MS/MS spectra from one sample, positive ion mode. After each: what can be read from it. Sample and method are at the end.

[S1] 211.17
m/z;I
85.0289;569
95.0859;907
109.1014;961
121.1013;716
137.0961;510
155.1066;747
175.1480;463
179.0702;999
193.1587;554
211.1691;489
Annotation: Low-mass fragments fit 155.1066 C9H15O2+, 137.0961 C9H13O+, 109.1014 C8H13+, 95.0859 C7H11+, 85.0289 C4H5O2+. RT 1.9 min.

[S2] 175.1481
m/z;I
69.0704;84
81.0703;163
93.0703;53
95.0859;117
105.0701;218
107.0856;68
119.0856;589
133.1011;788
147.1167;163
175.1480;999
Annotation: Low-mass fragments fit 119.0856 C9H11+, 107.0856 C8H11+, 105.0701 C8H9+, 95.0859 C7H11+, 93.0703 C7H9+, 81.0703 C6H9+, 69.0704 C5H9+. RT 1.9 min.

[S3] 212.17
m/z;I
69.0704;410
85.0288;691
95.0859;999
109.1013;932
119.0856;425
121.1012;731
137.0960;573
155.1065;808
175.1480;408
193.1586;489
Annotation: No annotation. RT 1.9 min.

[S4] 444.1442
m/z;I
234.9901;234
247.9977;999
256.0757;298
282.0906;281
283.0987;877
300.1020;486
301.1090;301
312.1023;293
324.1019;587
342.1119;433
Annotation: Probably not a sample metabolite as such: iron adduct ion, FeC16H35NO7Cl+. RT 1.9 min.

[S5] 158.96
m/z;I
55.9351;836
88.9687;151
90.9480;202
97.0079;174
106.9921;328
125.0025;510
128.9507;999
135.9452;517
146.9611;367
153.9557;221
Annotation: Likely inorganic or metal-containing ion. RT 2.0 min.

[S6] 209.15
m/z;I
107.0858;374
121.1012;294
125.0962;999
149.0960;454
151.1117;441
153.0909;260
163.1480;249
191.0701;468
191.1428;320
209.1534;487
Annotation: No confident match or formula. RT 2.0 min.

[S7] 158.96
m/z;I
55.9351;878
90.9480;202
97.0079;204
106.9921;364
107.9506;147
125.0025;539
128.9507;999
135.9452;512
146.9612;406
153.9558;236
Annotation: Likely inorganic or metal-containing ion. RT 2.0 min.

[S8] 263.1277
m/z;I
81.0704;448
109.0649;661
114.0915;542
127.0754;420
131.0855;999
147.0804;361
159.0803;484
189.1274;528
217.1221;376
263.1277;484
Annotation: Low-mass fragments fit 131.0855 C10H11+, 127.0754 C7H11O2+, 114.0915 C6H12NO+, 109.0649 C7H9O+, 81.0704 C6H9+. RT 2.1 min.

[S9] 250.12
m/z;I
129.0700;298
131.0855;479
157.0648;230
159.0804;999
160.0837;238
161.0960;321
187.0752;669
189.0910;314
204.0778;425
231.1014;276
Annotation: Low-mass fragments fit 131.0855 C10H11+, 129.0700 C10H9+. RT 2.1 min.

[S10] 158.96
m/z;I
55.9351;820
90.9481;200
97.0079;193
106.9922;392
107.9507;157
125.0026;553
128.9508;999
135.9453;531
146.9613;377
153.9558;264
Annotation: Likely inorganic or metal-containing ion. RT 2.2 min.

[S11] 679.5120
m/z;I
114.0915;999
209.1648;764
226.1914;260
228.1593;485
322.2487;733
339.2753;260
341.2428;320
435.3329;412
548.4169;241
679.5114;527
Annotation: Low-mass fragments fit 114.0915 C6H12NO+. RT 2.3 min.

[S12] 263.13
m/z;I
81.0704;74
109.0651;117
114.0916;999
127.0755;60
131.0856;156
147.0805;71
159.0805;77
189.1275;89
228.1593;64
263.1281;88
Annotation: Low-mass fragments fit 131.0856 C10H11+, 127.0755 C7H11O2+, 109.0651 C7H9O+, 81.0704 C6H9+. RT 2.3 min.

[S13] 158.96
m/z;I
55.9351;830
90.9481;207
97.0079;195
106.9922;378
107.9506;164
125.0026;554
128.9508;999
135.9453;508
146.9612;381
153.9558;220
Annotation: Likely inorganic or metal-containing ion. RT 2.4 min.

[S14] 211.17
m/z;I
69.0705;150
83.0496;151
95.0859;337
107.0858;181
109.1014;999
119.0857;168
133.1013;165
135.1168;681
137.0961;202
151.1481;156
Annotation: Low-mass fragments fit 151.1481 C11H19+, 137.0961 C9H13O+, 109.1014 C8H13+, 107.0858 C8H11+, 95.0859 C7H11+, 83.0496 C5H7O+, 69.0705 C5H9+. RT 2.4 min.

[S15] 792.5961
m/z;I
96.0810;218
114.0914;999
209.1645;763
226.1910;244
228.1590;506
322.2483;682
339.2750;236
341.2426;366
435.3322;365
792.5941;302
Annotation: Low-mass fragments fit 114.0914 C6H12NO+, 96.0810 C6H10N+. RT 2.4 min.

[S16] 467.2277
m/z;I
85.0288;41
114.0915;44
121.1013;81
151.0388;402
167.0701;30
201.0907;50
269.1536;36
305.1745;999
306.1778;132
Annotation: Unassigned. RT 2.6 min.

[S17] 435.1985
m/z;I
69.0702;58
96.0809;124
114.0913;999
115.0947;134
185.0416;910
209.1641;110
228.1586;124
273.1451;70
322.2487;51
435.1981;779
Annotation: Low-mass fragments fit 114.0913 C6H12NO+, 96.0809 C6H10N+, 69.0702 C5H9+. RT 2.6 min.

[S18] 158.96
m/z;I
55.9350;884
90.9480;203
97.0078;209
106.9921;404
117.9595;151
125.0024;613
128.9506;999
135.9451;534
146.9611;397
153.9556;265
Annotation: Likely inorganic or metal-containing ion. RT 2.7 min.

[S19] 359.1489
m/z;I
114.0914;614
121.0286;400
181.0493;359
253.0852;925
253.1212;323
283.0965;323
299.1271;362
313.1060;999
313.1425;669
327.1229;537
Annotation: Low-mass fragments fit 114.0914 C6H12NO+. RT 2.7 min.

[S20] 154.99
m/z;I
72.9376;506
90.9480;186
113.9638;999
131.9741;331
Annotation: Likely inorganic or metal-containing ion. RT 2.7 min.

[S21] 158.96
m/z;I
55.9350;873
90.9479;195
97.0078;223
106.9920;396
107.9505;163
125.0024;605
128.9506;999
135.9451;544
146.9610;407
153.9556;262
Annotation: Likely inorganic or metal-containing ion. RT 2.7 min.

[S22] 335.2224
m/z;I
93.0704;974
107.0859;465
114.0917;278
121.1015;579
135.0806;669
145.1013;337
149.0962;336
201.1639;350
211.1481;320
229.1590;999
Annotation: Low-mass fragments fit 149.0962 C10H13O+, 135.0806 C9H11O+, 114.0917 C6H12NO+, 107.0859 C8H11+, 93.0704 C7H9+. RT 2.7 min.

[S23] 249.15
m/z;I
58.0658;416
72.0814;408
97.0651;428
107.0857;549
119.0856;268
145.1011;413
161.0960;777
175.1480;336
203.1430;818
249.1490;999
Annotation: Low-mass fragments fit 119.0856 C9H11+, 107.0857 C8H11+, 97.0651 C6H9O+, 72.0814 C4H10N+, 58.0658 C3H8N+. RT 2.8 min.

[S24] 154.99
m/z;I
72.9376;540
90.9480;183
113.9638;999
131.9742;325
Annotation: Likely inorganic or metal-containing ion. RT 2.8 min.

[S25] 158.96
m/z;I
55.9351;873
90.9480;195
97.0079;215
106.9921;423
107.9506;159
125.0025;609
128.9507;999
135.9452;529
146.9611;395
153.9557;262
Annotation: Likely inorganic or metal-containing ion. RT 2.8 min.

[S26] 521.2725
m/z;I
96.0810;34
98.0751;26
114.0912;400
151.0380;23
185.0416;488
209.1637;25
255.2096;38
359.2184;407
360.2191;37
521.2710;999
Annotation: Low-mass fragments fit 114.0912 C6H12NO+, 96.0810 C6H10N+. RT 2.8 min.

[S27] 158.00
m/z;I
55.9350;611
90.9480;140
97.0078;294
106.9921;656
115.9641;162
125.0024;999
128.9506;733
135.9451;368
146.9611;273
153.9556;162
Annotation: Likely inorganic or metal-containing ion. RT 2.8 min.

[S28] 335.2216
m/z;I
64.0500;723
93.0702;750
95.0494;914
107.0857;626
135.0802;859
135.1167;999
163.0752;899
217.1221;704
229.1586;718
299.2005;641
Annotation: Low-mass fragments fit 135.0802 C9H11O+, 107.0857 C8H11+, 95.0494 C6H7O+, 93.0702 C7H9+. RT 2.8 min.

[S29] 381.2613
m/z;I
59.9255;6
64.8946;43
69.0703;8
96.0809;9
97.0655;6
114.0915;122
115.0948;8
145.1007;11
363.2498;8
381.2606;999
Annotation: Low-mass fragments fit 114.0915 C6H12NO+, 96.0809 C6H10N+, 69.0703 C5H9+. RT 2.8 min.

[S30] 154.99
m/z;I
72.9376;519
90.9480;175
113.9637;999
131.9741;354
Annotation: Likely inorganic or metal-containing ion. RT 2.8 min.

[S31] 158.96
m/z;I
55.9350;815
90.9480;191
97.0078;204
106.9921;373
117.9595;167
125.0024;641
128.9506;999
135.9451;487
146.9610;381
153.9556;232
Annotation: Likely inorganic or metal-containing ion. RT 2.8 min.

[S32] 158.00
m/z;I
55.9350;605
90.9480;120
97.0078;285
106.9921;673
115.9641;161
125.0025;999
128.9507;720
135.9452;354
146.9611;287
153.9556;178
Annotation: Likely inorganic or metal-containing ion. RT 2.8 min.

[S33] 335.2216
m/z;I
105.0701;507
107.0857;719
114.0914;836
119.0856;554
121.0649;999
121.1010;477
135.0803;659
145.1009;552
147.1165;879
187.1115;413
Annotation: Low-mass fragments fit 135.0803 C9H11O+, 121.0649 C8H9O+, 119.0856 C9H11+, 114.0914 C6H12NO+, 107.0857 C8H11+, 105.0701 C8H9+. RT 2.9 min.

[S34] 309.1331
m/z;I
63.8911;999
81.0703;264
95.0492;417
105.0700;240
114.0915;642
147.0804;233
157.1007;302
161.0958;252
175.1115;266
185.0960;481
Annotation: Low-mass fragments fit 157.1007 C12H13+, 114.0915 C6H12NO+, 105.0700 C8H9+, 95.0492 C6H7O+, 81.0703 C6H9+. RT 2.9 min.

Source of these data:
Organism or sample type: Euphorbiaceae
Instrument: Q-Exactive Plus
Preparation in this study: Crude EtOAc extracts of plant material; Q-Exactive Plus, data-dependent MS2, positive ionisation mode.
Method: Q-Exactive Plus, ddMS2, positive mode
Extract: ethyl acetate
Material: plant crude extract
Setting: New Caledonia
Study: New Caledonian Euphorbiaceae part1
